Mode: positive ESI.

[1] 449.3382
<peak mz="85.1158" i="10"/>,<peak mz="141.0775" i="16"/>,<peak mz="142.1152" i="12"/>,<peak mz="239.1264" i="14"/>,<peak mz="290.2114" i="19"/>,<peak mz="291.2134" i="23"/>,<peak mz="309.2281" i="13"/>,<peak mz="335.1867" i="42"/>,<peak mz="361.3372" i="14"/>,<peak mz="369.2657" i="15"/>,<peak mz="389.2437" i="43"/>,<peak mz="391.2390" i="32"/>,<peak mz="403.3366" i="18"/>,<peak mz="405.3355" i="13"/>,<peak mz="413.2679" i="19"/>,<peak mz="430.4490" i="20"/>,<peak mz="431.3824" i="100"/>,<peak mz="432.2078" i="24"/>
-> Best ion formula, uncertain: C26H45N2O4+. A better scan would help confirm this. Much of the strong signal is not assigned to this ion. Observed at 34.0 min.

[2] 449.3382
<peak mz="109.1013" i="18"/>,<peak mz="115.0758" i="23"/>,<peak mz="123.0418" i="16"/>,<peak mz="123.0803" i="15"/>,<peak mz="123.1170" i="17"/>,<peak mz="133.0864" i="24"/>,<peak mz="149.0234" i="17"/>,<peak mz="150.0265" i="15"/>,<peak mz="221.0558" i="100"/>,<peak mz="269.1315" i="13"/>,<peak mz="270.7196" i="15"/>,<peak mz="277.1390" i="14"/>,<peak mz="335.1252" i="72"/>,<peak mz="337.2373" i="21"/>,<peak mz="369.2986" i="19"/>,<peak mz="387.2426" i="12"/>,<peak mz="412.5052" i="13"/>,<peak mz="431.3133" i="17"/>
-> Best ion formula, uncertain: C26H45N2O4+. A better scan would help confirm this. Observed at 34.0 min.

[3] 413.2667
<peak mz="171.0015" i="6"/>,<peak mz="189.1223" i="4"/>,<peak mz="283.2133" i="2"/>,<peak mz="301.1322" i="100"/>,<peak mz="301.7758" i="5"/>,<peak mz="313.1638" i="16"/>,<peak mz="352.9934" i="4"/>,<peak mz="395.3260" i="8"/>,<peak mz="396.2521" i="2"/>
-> Best ion formula, uncertain: C24H38NaO4+. This ion alone may not settle the call. Observed at 33.6 min.

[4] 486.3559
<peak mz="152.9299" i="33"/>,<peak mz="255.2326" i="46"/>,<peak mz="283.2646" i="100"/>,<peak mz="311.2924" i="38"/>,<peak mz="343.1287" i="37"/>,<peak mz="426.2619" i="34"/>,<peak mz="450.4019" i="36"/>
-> Best ion formula, uncertain: C30H48NO4+. A better scan would help confirm this. Observed at 33.9 min.

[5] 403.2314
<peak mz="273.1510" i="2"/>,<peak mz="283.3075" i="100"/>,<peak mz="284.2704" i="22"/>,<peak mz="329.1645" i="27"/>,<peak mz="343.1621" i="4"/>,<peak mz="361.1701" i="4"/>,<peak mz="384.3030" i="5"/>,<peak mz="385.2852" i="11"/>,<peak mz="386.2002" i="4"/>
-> Best ion formula, uncertain: C20H35O8+. A better scan would help confirm this. Much of the strong signal is not assigned to this ion. Observed at 33.5 min.

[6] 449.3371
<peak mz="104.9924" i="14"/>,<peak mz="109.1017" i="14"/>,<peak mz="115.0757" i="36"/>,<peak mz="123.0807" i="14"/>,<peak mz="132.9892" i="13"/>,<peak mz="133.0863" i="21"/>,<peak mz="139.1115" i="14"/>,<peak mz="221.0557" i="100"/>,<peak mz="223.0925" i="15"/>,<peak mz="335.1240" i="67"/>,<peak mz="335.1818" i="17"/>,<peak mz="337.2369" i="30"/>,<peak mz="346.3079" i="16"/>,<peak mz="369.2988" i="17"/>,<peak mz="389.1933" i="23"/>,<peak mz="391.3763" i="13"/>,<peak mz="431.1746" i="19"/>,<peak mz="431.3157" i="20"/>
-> Best ion formula, uncertain: C26H45N2O4+. A better scan would help confirm this. Observed at 33.5 min.

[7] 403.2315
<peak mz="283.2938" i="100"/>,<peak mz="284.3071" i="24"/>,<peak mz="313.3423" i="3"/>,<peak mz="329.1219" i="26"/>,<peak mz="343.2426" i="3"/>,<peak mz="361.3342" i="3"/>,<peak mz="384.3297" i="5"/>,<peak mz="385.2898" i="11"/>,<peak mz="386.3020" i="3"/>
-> Best ion formula, uncertain: C20H35O8+. A better scan would help confirm this. Much of the strong signal is not assigned to this ion. Observed at 33.7 min.

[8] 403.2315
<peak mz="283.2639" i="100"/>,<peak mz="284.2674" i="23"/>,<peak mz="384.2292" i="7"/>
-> Best ion formula, uncertain: C20H35O8+. A better scan would help confirm this. Observed at 33.7 min.

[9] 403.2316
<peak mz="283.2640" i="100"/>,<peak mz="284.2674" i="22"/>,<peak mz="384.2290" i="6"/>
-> Best ion formula, uncertain: C20H35O8+. A better scan would help confirm this. Observed at 33.9 min.

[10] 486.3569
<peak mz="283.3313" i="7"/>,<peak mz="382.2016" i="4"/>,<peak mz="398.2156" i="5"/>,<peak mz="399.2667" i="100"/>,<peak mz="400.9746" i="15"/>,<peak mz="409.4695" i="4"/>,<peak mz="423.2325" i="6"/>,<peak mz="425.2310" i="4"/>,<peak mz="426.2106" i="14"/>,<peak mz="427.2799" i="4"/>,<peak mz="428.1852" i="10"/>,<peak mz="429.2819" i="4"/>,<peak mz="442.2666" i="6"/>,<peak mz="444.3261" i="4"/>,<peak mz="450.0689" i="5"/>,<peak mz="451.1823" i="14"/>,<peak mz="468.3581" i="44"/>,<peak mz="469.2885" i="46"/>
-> Best ion formula, uncertain: C30H48NO4+. A better scan would help confirm this. Much of the strong signal is not assigned to this ion. Observed at 33.7 min.

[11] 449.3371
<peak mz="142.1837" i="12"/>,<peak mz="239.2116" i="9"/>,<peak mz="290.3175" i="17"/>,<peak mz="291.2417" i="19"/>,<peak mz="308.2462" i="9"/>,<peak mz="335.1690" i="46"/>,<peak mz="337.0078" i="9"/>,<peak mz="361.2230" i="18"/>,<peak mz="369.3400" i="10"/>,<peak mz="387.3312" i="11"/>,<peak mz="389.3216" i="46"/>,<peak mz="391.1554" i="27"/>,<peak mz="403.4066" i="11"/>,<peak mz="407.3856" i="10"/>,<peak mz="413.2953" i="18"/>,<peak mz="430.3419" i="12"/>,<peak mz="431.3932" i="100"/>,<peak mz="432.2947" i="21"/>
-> Best ion formula, uncertain: C26H45N2O4+. A better scan would help confirm this. Much of the strong signal is not assigned to this ion. Observed at 33.5 min.

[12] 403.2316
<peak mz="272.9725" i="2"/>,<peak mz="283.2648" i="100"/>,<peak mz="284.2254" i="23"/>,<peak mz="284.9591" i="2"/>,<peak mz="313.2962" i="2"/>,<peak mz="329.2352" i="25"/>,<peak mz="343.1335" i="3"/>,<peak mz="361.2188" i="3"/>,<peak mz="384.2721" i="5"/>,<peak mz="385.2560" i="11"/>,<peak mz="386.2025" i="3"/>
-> Best ion formula, uncertain: C20H35O8+. A better scan would help confirm this. Observed at 33.9 min.

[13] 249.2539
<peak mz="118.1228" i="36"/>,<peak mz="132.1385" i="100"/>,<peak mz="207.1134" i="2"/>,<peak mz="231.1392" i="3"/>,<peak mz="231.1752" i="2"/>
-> Fragments with one fitting formula: 132.1385 C7H18NO+, 118.1228 C6H16NO+. Observed at 33.6 min.

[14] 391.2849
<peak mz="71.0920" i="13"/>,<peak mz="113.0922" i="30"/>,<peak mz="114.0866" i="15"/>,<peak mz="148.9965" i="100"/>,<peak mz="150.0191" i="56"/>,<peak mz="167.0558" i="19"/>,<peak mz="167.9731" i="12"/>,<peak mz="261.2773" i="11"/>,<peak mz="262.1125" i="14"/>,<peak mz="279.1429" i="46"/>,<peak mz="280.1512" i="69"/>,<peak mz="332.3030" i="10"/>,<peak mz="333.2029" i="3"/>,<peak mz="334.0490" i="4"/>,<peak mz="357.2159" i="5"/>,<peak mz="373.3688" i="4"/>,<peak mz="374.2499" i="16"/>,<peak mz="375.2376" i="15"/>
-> Best ion formula, uncertain: C24H39O4+. A better scan would help confirm this. Much of the strong signal is not assigned to this ion. Observed at 34.0 min.

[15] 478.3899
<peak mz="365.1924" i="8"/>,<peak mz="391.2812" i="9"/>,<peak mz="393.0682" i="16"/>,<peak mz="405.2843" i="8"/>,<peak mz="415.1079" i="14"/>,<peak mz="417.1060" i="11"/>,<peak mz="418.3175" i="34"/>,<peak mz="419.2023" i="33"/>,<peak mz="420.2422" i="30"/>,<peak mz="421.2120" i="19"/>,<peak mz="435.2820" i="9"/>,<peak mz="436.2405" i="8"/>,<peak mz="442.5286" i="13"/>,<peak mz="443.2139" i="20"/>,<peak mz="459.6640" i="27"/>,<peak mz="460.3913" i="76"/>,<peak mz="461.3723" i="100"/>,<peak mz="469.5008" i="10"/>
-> Best ion formula, uncertain: C29H52NO4+. A better scan would help confirm this. Much of the strong signal is not assigned to this ion. Observed at 33.6 min.

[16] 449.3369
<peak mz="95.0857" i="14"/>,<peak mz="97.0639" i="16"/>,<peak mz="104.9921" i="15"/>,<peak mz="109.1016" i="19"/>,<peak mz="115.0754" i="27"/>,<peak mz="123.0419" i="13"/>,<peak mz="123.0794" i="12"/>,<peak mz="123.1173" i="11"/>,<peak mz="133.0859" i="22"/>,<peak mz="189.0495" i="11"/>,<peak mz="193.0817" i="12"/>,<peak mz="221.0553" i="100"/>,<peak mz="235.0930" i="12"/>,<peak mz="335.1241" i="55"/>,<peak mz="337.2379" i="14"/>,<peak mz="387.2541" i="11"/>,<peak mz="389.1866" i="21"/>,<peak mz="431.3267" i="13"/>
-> Best ion formula, uncertain: C26H45N2O4+. A better scan would help confirm this. Observed at 33.7 min.

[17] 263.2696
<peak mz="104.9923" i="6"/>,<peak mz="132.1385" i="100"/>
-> Best ion formula, uncertain: C14H35N2O2+. Observed at 33.8 min.
Peak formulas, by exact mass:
132.1385 C7H18NO+

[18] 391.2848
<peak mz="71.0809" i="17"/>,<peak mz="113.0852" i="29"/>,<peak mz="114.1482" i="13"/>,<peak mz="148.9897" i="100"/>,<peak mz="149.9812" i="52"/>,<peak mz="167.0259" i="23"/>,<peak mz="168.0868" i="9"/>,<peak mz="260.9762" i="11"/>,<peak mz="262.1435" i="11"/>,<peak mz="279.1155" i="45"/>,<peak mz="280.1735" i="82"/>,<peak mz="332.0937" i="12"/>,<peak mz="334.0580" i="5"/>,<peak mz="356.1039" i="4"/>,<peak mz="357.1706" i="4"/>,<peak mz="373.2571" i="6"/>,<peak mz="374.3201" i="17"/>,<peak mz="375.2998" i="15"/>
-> Composition C24H39O4+; not identified further. A better scan would help confirm this. Much of the strong signal is not assigned to this ion. Observed at 33.6 min.

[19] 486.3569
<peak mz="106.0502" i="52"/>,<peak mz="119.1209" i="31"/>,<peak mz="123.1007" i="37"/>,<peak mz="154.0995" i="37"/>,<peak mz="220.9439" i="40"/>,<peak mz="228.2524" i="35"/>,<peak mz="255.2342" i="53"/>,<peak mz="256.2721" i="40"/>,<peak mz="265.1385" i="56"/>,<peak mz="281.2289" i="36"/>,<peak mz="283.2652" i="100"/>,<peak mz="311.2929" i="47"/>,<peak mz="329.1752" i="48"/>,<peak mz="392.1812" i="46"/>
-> Best ion formula, uncertain: C30H48NO4+. A better scan would help confirm this. Observed at 33.7 min.

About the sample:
Organism: Homo sapiens
Instrument: LTQ Velos ETD
Sample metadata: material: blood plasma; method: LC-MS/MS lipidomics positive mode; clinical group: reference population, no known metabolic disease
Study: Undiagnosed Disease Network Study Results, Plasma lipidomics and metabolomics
